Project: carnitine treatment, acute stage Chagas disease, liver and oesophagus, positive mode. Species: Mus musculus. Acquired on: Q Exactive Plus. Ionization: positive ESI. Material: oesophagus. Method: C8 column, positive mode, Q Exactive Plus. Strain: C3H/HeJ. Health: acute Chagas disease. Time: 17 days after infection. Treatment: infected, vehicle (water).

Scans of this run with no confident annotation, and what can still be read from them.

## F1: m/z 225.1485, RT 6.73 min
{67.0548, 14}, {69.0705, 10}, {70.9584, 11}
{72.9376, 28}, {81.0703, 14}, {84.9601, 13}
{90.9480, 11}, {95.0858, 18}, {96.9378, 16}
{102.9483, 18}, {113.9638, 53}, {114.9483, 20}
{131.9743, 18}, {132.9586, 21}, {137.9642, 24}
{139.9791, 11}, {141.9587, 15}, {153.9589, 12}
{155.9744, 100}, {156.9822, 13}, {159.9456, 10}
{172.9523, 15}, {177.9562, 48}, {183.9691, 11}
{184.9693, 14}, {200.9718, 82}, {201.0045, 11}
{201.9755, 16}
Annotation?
Best ion formula, uncertain: C13H21O3+. A better scan would help confirm this. Some main peaks are unassigned, so the spectrum may be mixed.

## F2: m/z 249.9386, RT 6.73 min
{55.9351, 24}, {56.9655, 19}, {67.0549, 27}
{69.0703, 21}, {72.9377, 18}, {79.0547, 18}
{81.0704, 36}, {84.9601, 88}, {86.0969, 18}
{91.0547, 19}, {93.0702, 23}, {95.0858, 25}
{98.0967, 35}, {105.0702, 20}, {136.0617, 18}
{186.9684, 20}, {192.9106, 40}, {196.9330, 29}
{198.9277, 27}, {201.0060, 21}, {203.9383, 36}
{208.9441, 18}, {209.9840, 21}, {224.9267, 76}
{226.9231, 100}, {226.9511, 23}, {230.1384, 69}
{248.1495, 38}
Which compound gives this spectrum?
Likely inorganic or metal-containing ion. A better scan would help confirm this. Confidence 0.78.

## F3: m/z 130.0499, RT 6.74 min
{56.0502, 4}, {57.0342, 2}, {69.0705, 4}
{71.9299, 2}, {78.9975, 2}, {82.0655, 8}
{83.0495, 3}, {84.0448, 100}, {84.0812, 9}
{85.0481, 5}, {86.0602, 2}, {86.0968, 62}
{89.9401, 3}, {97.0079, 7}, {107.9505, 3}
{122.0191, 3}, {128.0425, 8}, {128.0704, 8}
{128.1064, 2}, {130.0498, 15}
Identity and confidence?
[M+H]+ of C5H7NO3; probably Pyroglutamic acid, O=C1CCC(C(=O)O)N1 or a near isomer. Confidence 0.77.
Chance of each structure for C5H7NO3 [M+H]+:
  Pyroglutamic acid, O=C1CCC(C(=O)O)N1, p=0.41
  4-hydroxy-2,3-dihydro-1H-pyrrole-2-carboxylic acid, O=C(O)C1CC(O)=CN1, p=0.03
  none of these, p=0.56
Peaks:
  130.0498: precursor
  84.0448: C4H6NO+ (CH2O2 lost)

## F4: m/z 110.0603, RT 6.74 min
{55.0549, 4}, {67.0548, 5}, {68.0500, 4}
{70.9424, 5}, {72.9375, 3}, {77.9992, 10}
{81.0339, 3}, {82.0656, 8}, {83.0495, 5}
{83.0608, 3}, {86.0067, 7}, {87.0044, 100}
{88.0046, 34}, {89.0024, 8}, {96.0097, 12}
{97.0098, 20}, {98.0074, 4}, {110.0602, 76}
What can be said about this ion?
Composition C6H8NO+; not identified further. A better scan would help confirm this. Some main peaks are unassigned, so the spectrum may be mixed.

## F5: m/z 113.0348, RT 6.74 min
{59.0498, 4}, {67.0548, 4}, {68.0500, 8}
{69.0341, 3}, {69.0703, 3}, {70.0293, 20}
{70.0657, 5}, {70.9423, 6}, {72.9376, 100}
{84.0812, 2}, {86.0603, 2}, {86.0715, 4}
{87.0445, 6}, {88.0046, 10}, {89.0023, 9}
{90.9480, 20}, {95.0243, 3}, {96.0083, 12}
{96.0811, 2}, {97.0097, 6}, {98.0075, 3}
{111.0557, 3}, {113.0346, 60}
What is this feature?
Composition C4H5N2O2+; not identified further. A better scan would help confirm this. Some main peaks are unassigned, so the spectrum may be mixed.

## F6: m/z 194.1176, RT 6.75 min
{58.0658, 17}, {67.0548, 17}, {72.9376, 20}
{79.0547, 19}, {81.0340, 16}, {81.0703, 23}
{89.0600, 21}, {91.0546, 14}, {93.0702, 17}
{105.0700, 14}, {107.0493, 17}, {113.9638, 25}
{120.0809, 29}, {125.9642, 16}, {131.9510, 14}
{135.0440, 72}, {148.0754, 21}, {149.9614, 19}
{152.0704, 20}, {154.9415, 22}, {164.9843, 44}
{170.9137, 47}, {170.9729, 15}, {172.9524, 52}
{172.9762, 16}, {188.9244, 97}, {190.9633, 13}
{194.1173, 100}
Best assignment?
Best ion formula, uncertain: C11H16NO2+.

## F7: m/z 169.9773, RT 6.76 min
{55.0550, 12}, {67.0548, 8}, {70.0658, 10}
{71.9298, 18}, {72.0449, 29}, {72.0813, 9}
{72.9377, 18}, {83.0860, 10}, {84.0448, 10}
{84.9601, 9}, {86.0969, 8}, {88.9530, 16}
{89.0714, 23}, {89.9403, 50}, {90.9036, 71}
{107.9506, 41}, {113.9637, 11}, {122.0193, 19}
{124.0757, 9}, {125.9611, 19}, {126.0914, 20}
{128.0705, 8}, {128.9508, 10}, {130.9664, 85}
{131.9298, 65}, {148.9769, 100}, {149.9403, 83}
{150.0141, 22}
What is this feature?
Likely inorganic or metal-containing ion. Confidence 0.80.

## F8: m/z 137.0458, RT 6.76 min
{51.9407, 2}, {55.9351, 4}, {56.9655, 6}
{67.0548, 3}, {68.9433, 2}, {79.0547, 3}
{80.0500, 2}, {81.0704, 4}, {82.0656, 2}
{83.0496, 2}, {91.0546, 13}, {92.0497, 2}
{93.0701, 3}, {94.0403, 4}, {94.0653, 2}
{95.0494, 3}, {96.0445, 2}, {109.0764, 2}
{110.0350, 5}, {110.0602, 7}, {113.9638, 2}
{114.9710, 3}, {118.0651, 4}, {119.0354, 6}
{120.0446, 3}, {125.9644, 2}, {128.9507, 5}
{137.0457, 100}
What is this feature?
C5H5N4O+; most likely C5H4N4O as [M+H]+. No structure assigned.
